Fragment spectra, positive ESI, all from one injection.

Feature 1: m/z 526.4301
m/z 526.431 / 1000 = C27H60NO8+ precursor, 327.202 / 379 = C14H31O8+, 133.085 / 101, 509.406 / 94 = C27H57O8+, 89.063 / 31, 177.114 / 31, 403.977 / 23, 300.285 / 21, 227.200 / 19 = C14H27O2+, 405.987 / 16, 405.933 / 14, 283.183 / 10, 221.136 / 10, 431.068 / 8.
Identity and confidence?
Ion C27H60NO8+, likely [M+NH4]+ of C27H56O8; structure open. Likely class: Organooxygen compounds. Eluted at 1.5 min.

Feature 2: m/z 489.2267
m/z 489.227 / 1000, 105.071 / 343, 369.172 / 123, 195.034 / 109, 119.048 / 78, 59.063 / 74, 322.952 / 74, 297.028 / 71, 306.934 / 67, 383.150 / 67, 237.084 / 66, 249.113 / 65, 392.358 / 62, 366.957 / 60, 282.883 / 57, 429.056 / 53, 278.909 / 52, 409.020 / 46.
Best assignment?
Fragments with one fitting formula: 105.071 C8H9+. Eluted at 1.5 min.

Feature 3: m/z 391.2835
m/z 149.022 / 1000 = C8H5O3+, 283.051 / 222, 225.060 / 198, 279.154 / 191, 167.033 / 181 = C8H7O4+, 209.031 / 165, 207.033 / 128, 286.926 / 97, 224.068 / 86, 197.045 / 80, 299.074 / 77, 196.042 / 71, 330.927 / 69, 214.958 / 65, 116.967 / 64, 267.016 / 62, 195.038 / 62, 223.066 / 62.
Identity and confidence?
Ion C24H39O4+, likely [M+H]+ of C24H38O4; structure open. Likely class: Benzene and substituted derivatives. Eluted at 1.5 min.

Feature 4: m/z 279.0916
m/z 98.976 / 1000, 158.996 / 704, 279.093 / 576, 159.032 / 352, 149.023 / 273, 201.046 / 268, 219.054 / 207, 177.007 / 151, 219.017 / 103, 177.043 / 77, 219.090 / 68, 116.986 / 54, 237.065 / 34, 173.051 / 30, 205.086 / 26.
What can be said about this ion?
Composition C18H16OP+; not identified further. Some main peaks are unassigned, so the spectrum may be mixed. Eluted at 1.6 min.

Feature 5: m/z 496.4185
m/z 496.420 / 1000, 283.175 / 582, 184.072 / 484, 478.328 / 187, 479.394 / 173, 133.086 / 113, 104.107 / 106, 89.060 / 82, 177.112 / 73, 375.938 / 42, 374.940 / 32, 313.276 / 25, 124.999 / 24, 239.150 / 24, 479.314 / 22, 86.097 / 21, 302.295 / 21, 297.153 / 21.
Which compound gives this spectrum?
Neutral losses: NH3 to 479.394. Fragments with one fitting formula: 104.107 C5H14NO+, 89.060 C4H9O2+. Eluted at 1.6 min.

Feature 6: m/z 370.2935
m/z 227.128 / 1000 = C12H19O4+, 370.295 / 938 = C21H40NO4+ precursor, 165.091 / 260 = C10H13O2+, 353.265 / 227, 121.065 / 219 = C8H9O+, 335.289 / 124, 71.087 / 74, 352.318 / 66, 57.073 / 54, 133.087 / 54, 353.311 / 48, 335.225 / 47, 89.060 / 45, 335.246 / 39, 139.072 / 39, 353.338 / 38, 93.069 / 31, 325.215 / 31.
What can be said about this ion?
Tentatively CCCCCCC(C)(C)c1ccc(OCCOCCOCCO)cc1 or a related isomer (C21H36O4, [M+NH4]+). Eluted at 1.6 min.
Chance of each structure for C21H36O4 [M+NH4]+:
  CCCCCCC(C)(C)c1ccc(OCCOCCOCCO)cc1, p=0.43
  2-[2-[2-(4-nonylphenoxy)ethoxy]ethoxy]ethanol, CCCCCCCCCc1ccc(OCCOCCOCCO)cc1, p=0.03
  not listed, p=0.54

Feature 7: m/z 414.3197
m/z 397.294 / 1000 = C23H41O5+, 271.153 / 806 = C14H23O5+, 414.323 / 732 = C23H44NO5+ precursor, 293.003 / 162, 121.065 / 117 = C8H9O+, 232.980 / 116, 165.090 / 99 = C10H13O2+, 353.943 / 97, 294.005 / 82, 133.085 / 81, 291.228 / 76, 233.988 / 70, 250.990 / 61, 285.167 / 58, 312.027 / 52, 209.115 / 49, 363.898 / 48, 85.102 / 44 = C6H13+.
Identity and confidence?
Tentatively CCCCCCC(C)(C)c1ccc(OCCOCCOCCOCCO)cc1 or a related isomer (C23H40O5, [M+NH4]+). A better scan would help confirm this. Eluted at 1.6 min.
Chance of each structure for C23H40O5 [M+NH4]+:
  CCCCCCC(C)(C)c1ccc(OCCOCCOCCOCCO)cc1, p=0.38
  nonoxynol 4, CCCCCCCCCc1ccc(OCCOCCOCCOCCO)cc1, p=0.12
  CCCCCC(C)(CC)c1ccc(OCCOCCOCCOCCO)cc1, p=0.03
  not listed, p=0.47

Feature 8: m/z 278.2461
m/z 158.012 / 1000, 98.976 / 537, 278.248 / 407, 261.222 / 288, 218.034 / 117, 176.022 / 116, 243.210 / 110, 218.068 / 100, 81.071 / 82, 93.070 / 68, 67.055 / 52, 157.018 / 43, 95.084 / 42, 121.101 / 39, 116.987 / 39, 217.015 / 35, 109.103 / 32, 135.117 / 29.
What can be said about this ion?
Ion formula probably C18H32NO+. Some main peaks are unassigned, so the spectrum may be mixed. Eluted at 1.7 min.

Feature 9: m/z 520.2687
m/z 503.241 / 1000 = C31H35O6+, 119.086 / 188 = C9H11+, 249.112 / 147 = C14H17O4+, 520.273 / 123 = C31H38NO6+ precursor, 105.071 / 109 = C8H9+, 383.183 / 73 = C23H27O5+, 369.169 / 71 = C22H25O5+, 503.302 / 64, 337.126 / 47, 397.155 / 34, 119.049 / 33, 263.128 / 31, 133.066 / 30, 293.102 / 30, 383.147 / 30, 133.087 / 26, 326.310 / 25, 256.961 / 24.
Which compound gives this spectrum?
Ion formula probably C31H38NO6+. Eluted at 1.8 min.

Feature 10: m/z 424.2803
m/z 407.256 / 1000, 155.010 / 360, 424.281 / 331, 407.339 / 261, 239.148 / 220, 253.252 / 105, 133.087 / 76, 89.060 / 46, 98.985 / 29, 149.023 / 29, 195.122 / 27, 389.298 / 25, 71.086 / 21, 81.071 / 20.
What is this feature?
Neutral losses: NH3 to 407.256. Tentative formulas, best first: C20H43NO6P+ (score 0.18, explains 82%). Eluted at 1.9 min.

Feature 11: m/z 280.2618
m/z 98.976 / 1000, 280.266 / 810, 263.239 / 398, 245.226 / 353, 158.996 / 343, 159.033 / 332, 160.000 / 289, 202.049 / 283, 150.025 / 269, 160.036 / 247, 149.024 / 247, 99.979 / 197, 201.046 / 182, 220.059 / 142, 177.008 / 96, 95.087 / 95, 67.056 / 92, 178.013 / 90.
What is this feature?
Ion formula probably C18H34NO+. Some main peaks are unassigned, so the spectrum may be mixed. Eluted at 2.2 min.

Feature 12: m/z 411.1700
m/z 327.077 / 1000 = C18H16O4P+, 217.019 / 682, 411.174 / 540 = C24H28O4P+ precursor, 369.123 / 381 = C21H22O4P+, 175.016 / 130 = C6H8O4P+, 149.024 / 127, 355.204 / 115, 232.982 / 98, 231.075 / 90, 215.024 / 77, 394.235 / 64, 292.999 / 52, 59.062 / 46, 150.031 / 39, 153.070 / 38, 250.992 / 32, 323.006 / 27, 311.055 / 27.
Identity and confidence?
Ion formula probably C24H28O4P+. Eluted at 2.2 min.
Chance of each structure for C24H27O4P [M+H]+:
  Bis(2-isopropylphenyl) phenyl phosphate, CC(C)c1ccccc1OP(=O)(Oc1ccccc1)Oc1ccccc1C(C)C, p=0.18
  phenyl bis(4-propan-2-ylphenyl) phosphate, CC(C)c1ccc(OP(=O)(Oc2ccccc2)Oc2ccc(C(C)C)cc2)cc1, p=0.04
  [3,4-di(propan-2-yl)phenyl] diphenyl phosphate, CC(C)c1ccc(OP(=O)(Oc2ccccc2)Oc2ccccc2)cc1C(C)C, p=0.03
  not listed, p=0.75

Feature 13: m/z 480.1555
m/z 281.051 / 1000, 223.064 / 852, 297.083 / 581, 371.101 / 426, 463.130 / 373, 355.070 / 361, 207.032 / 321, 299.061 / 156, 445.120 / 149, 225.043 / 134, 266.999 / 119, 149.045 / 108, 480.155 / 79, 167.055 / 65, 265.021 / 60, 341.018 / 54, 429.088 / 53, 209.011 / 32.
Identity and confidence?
Neutral losses: NH3 to 463.130, H2O + NH3 to 445.120. Eluted at 2.2 min.

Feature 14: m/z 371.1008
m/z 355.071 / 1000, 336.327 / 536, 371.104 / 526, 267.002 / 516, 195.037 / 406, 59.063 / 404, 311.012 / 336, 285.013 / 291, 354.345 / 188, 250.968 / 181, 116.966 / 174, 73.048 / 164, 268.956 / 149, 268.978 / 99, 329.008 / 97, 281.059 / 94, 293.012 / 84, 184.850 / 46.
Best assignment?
Reads as siloxane background ion. Eluted at 2.2 min.

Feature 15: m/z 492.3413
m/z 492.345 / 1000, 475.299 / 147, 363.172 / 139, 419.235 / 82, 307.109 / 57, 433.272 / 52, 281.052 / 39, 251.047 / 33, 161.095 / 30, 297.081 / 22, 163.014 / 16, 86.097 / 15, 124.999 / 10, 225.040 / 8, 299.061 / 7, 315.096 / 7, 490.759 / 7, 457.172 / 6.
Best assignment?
Neutral losses: C3H9N to 433.272. Fragments with one fitting formula: 86.097 C5H12N+. Eluted at 2.3 min.

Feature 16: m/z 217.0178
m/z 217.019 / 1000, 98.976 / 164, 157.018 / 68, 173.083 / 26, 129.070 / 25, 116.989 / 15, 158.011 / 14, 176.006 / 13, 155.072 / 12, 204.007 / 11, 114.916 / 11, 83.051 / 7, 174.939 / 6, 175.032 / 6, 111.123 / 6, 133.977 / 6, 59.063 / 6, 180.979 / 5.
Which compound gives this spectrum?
Reads as metal adduct ion. Eluted at 2.3 min.

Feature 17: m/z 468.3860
m/z 468.388 / 1000 = C24H54NO7+ precursor, 283.176 / 656 = C12H27O7+, 451.356 / 404, 133.087 / 162, 89.060 / 87, 177.110 / 81, 433.066 / 72, 417.036 / 49, 451.077 / 37, 365.986 / 33, 355.067 / 26, 266.998 / 22, 433.332 / 21, 339.095 / 19, 274.268 / 17, 141.091 / 14.
What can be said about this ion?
Ion C24H54NO7+, likely [M+NH4]+ of C24H50O7; structure open. Likely class: Organooxygen compounds. A better scan would help confirm this. Eluted at 2.3 min.
Chance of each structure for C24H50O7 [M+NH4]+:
  Hexaethylene glycol monododecyl ether, CCCCCCCCCCCCOCCOCCOCCOCCOCCOCCO, p=0.41
  CCCCCCCCCCC(C)OCCOCCOCCOCCOCCOCCO (in silico), p=0.04
  CCCCCCCC(CCCC)OCCOCCOCCOCCOCCOCCO, p=0.03
  not listed, p=0.52

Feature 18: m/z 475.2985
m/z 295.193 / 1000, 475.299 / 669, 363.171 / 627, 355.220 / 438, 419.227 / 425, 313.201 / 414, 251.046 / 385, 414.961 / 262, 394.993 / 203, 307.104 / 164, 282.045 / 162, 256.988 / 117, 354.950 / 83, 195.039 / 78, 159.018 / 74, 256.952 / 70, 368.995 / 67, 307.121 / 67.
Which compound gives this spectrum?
Ion formula probably C28H44O4P+. The call may need more than this one scan. Eluted at 2.4 min.

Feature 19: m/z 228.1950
m/z 228.196 / 1000 = C13H26NO2+ precursor, 175.149 / 585 = C13H19+, 95.086 / 445 = C7H11+, 211.170 / 408 = C13H23O2+, 193.159 / 306 = C13H21O+, 109.100 / 277, 81.072 / 222, 55.059 / 206, 67.057 / 203, 151.146 / 145, 149.061 / 137, 133.102 / 136 = C10H13+, 123.117 / 136 = C9H15+, 210.180 / 124, 149.143 / 99, 123.973 / 95, 167.962 / 90, 151.116 / 80.
What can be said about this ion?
Composition C13H26NO2+; not identified further. A better scan would help confirm this. Eluted at 2.4 min.

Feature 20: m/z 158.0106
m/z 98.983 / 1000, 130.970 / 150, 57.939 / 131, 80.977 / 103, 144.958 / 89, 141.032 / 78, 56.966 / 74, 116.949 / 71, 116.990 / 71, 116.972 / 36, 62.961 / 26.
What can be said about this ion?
Reads as inorganic or metal-containing ion. A better scan would help confirm this. Eluted at 2.4 min.

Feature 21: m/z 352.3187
m/z 352.320 / 1000 = C22H42NO2+ precursor, 335.293 / 585 = C22H39O2+, 317.287 / 203 = C22H37O+, 81.071 / 128 = C6H9+, 250.998 / 122, 334.310 / 121 = C22H40NO+, 293.005 / 113, 274.934 / 110, 232.981 / 109, 187.146 / 75, 149.139 / 72, 123.116 / 65 = C9H15+, 151.149 / 54 = C11H19+, 177.164 / 44 = C13H21+, 161.131 / 42, 121.099 / 40, 334.250 / 40, 325.006 / 40.
What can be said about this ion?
Ion formula probably C22H42NO2+. Eluted at 2.4 min.

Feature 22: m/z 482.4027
m/z 482.403 / 1000 = C25H56NO7+ precursor, 283.176 / 773 = C12H27O7+, 465.381 / 243 = C25H53O7+, 133.084 / 162, 89.061 / 103, 177.113 / 78, 283.047 / 71, 465.136 / 60, 357.064 / 53, 223.066 / 42, 225.060 / 37, 281.044 / 36, 195.122 / 29, 357.081 / 27, 297.093 / 27, 207.033 / 24, 282.054 / 24, 224.063 / 23.
Annotation?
Ion C25H56NO7+, likely [M+NH4]+ of C25H52O7; structure open. A better scan would help confirm this. Eluted at 2.4 min.
Chance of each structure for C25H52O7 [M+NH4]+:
  CCCCCCCCCCCCCOCCOCCOCCOCCOCCOCCO, p=0.40
  CC(C)CCCCCCCCCCOCCOCCOCCOCCOCCOCCO, p=0.03
  not listed, p=0.57

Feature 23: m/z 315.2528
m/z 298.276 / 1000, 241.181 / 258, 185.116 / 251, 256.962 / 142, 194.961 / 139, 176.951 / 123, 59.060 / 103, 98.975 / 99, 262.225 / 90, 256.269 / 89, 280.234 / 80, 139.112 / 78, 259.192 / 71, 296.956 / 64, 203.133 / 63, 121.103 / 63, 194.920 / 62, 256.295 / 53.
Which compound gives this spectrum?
Ion formula probably C18H35O4+. Eluted at 2.5 min.

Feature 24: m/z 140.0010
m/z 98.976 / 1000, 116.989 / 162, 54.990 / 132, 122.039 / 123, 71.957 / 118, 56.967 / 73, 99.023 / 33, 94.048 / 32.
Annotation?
Reads as inorganic or metal-containing ion. Eluted at 2.5 min.

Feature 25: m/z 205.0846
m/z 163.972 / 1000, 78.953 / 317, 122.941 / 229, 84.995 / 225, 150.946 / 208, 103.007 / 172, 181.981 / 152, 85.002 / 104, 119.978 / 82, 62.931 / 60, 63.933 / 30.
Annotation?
Reads as inorganic or metal-containing ion. Eluted at 2.6 min.

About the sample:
Sample: material: lipid standards; run type: standard; method: positive ion mode
Data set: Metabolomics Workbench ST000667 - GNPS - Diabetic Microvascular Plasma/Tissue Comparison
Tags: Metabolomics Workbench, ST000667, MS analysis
